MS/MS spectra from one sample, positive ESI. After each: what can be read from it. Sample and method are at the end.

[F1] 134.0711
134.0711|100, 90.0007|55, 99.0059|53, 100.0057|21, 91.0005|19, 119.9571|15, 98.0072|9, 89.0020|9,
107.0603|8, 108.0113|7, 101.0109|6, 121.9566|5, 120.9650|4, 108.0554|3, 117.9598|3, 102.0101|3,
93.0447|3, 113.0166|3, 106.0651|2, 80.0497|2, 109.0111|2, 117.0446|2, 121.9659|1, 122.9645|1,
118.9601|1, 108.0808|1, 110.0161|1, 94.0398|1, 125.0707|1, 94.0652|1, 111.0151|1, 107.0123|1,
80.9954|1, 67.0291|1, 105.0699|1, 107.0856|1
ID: Tentative composition C7H8N3+. The call may need more than this one scan. Some main peaks are unassigned, so the spectrum may be mixed. It comes off at 551 s.

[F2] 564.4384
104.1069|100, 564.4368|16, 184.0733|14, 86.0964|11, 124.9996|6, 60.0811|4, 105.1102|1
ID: Likely formula C30H62NO6P ([M+H]+, ion C30H63NO6P+). Class: Glycerophospholipids. It comes off at 549 s.
Peaks:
60.0811 C3H10N+
86.0964 C5H12N+
104.1069 C5H14NO+
124.9996 C2H6O4P+
184.0733 C5H15NO4P+
564.4368 precursor

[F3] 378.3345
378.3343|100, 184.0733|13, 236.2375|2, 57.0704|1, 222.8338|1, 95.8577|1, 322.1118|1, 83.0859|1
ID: By mass alone: 83.0859 C6H11+, 57.0704 C4H9+. It comes off at 548 s.

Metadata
Source: Homo sapiens
Mass spectrometer: Q Exactive
Study design: NIST SRM 1950 human serum was extracted and serially diluted to benchmark feature-based molecular networking. Dilution factors were run in triplicate with control samples, blanks, QCs and washes.
Material: serum (NIST SRM 1950)
Dose: dilution factor 1
Extract: 80% ethanol
Method: C18 Polar column, Q Exactive, LC-MS/MS
Data set: NIST 1950 Serum SRM serial dilution analyzed with Feature Based Molecular Networking
Keywords: Benchmark
MassIVE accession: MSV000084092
